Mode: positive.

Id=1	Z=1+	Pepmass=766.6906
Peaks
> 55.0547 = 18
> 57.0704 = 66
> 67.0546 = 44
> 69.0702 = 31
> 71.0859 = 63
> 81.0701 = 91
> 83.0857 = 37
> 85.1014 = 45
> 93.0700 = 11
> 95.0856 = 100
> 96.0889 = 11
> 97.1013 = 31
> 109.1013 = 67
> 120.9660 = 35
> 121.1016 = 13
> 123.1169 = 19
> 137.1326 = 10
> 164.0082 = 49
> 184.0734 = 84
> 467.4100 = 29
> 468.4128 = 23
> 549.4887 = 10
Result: Small ions: 137.1326 C10H17+, 123.1169 C9H15+, 121.1016 C9H13+, 109.1013 C8H13+, 97.1013 C7H13+, 95.0856 C7H11+, 93.0700 C7H9+, 85.1014 C6H13+, 83.0857 C6H11+, 81.0701 C6H9+, 71.0859 C5H11+, 69.0702 C5H9+, 67.0546 C5H7+, 57.0704 C4H9+, 55.0547 C4H7+. It comes off at 6.6 min.

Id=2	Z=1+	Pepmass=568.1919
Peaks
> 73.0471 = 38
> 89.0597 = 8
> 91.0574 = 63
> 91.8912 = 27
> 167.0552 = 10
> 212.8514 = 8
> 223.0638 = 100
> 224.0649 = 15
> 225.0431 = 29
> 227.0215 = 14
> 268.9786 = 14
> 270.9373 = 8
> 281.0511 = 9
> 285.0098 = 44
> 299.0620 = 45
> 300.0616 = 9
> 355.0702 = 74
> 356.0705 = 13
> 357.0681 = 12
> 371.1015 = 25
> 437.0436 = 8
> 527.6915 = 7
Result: Likely siloxane background ion. (p = 0.95). It comes off at 6.7 min.

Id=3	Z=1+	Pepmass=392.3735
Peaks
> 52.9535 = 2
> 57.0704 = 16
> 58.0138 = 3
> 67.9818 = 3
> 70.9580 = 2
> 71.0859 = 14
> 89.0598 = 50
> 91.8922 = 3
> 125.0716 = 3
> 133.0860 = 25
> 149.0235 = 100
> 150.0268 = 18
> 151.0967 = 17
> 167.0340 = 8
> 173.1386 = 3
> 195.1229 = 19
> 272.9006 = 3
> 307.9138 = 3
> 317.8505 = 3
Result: The ion is C22H50NO4+. It comes off at 6.4 min.

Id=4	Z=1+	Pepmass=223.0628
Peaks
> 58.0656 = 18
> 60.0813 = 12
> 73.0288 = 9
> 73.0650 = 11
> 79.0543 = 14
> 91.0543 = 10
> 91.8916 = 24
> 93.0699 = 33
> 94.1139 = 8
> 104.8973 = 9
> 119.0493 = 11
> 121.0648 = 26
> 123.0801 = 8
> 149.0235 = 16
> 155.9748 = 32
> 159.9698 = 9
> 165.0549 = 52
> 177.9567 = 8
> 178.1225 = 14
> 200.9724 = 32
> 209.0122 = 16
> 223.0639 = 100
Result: Small ions: 93.0699 C7H9+, 91.0543 C7H7+, 79.0543 C6H7+, 73.0650 C4H9O+, 73.0288 C3H5O2+, 58.0656 C3H8N+. Commonly read as 91.0543 (benzyl or tropylium), though other structures fit. It comes off at 6.7 min.

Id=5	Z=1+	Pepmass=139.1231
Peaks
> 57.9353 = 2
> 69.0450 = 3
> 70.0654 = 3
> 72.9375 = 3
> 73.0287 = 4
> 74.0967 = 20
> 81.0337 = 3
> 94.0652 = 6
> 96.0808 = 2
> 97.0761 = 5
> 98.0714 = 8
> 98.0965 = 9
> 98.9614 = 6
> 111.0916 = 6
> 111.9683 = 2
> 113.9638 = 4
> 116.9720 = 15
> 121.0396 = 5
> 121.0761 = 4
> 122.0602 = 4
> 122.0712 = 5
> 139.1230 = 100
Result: Ion formula probably C8H15N2+. It comes off at 6.6 min.

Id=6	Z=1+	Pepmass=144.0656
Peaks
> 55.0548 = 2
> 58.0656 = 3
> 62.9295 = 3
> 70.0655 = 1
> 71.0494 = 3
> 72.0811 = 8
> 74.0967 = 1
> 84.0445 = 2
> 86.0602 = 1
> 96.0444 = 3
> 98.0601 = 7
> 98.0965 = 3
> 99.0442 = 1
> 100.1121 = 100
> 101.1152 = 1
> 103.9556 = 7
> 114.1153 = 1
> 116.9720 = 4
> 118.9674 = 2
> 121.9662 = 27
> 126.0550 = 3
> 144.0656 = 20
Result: The ion is C6H10NO3+. This ion alone may not settle the call. Some main peaks are unassigned, so the spectrum may be mixed. It comes off at 6.6 min.

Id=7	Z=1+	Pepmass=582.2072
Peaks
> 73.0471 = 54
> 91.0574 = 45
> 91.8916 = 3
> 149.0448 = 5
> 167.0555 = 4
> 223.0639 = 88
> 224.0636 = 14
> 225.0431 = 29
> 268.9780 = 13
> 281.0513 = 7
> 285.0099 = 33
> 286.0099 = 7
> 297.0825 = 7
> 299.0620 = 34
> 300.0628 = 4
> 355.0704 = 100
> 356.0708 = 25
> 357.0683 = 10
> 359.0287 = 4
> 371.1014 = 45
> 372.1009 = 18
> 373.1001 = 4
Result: Likely siloxane background ion. (p = 0.95). It comes off at 6.7 min.

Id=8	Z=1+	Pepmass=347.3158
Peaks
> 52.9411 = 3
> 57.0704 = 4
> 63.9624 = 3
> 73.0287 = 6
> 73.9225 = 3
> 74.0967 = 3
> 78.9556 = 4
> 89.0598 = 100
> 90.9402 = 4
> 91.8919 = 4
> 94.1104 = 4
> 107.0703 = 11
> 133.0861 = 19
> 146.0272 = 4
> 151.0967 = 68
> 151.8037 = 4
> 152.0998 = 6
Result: Likely 2-[2-(2-tetradecoxyethoxy)ethoxy]ethanol, CCCCCCCCCCCCCCOCCOCCOCCO or a close isomer (C20H42O4, [M+H]+). Class: Organooxygen compounds. (p = 0.73). It comes off at 6.4 min.
Peak formulas, by exact mass: m/z 151.0967 C6H15O4+; m/z 107.0703 C4H11O3+; m/z 73.0287 C3H5O2+
Ranked candidates for C20H42O4 [M+H]+: 2-[2-(2-tetradecoxyethoxy)ethoxy]ethanol, CCCCCCCCCCCCCCOCCOCCOCCO: 0.73; none of these: 0.27

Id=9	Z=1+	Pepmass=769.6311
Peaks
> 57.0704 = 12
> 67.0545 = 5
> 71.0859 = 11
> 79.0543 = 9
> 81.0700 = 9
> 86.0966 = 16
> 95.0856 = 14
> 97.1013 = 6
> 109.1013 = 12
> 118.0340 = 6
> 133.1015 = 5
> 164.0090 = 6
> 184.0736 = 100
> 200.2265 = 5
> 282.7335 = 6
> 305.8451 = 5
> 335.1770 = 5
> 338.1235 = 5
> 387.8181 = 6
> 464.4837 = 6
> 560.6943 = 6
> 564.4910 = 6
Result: Small ions: 133.1015 C10H13+, 109.1013 C8H13+, 97.1013 C7H13+, 95.0856 C7H11+, 86.0966 C5H12N+, 81.0700 C6H9+, 79.0543 C6H7+, 71.0859 C5H11+, 67.0545 C5H7+, 57.0704 C4H9+. It comes off at 6.6 min.

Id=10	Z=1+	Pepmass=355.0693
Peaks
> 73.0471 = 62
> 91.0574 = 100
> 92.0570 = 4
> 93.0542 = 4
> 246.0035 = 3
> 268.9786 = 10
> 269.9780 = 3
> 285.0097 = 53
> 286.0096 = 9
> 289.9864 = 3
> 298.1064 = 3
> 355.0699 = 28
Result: Likely siloxane background ion. (p = 0.95). It comes off at 6.7 min.

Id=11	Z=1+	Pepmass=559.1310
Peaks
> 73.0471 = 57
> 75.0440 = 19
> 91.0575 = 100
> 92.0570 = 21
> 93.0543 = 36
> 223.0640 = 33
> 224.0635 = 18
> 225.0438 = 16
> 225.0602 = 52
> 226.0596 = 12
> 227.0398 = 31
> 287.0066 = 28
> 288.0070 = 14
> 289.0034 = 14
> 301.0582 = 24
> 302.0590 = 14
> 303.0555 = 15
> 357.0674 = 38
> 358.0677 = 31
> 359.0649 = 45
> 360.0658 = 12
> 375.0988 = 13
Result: Small ions: 93.0543 C3H9O3+, 75.0440 C3H7O2+. It comes off at 6.7 min.

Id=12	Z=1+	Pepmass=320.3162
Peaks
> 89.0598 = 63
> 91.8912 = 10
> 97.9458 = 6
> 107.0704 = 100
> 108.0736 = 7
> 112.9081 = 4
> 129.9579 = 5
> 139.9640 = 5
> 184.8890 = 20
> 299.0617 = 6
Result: Ion formula probably C18H42NO3+. This ion alone may not settle the call. (p = 0.88). It comes off at 6.5 min.
Peak formulas, by exact mass: m/z 107.0704 C4H11O3+

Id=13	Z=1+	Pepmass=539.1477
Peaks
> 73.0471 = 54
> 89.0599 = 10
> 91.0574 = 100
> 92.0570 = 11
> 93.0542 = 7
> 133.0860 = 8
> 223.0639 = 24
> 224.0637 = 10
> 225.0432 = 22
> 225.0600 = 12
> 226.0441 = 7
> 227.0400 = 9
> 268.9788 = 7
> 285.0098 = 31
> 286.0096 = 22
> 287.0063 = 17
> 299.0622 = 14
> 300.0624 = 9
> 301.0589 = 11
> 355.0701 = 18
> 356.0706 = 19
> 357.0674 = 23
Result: Small ions: 93.0542 C3H9O3+, 89.0599 C4H9O2+. It comes off at 6.7 min.

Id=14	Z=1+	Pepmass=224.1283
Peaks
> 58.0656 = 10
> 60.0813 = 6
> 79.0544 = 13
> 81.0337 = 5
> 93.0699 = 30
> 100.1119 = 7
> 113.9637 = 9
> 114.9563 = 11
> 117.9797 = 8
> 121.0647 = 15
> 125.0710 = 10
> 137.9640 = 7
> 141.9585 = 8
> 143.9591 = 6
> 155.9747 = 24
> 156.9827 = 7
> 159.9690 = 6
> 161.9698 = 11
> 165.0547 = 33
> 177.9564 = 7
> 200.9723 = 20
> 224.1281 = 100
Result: Ion formula probably C12H18NO3+. It comes off at 6.6 min.

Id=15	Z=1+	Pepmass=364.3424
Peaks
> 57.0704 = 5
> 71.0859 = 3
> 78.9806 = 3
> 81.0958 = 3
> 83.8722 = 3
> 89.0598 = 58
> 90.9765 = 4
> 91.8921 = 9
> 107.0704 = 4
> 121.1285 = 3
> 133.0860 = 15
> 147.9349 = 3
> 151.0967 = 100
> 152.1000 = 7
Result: [M+NH4]+ of C20H42O4; a weak lead is 2-[2-(2-tetradecoxyethoxy)ethoxy]ethanol, CCCCCCCCCCCCCCOCCOCCOCCO or something close to it. Class: Organooxygen compounds. (p = 0.51). It comes off at 6.6 min.
Peak formulas, by exact mass: m/z 151.0967 C6H15O4+; m/z 107.0704 C4H11O3+; m/z 57.0704 C4H9+
Ranked candidates for C20H42O4 [M+NH4]+: 2-[2-(2-tetradecoxyethoxy)ethoxy]ethanol, CCCCCCCCCCCCCCOCCOCCOCCO: 0.51; 2-[2-(2-tetradecan-2-yloxyethoxy)ethoxy]ethanol, CCCCCCCCCCCCC(C)OCCOCCOCCO: 0.05; none of these: 0.44

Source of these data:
Acquired on: Q Exactive
Method: solvent blank
Run type: blank
MassIVE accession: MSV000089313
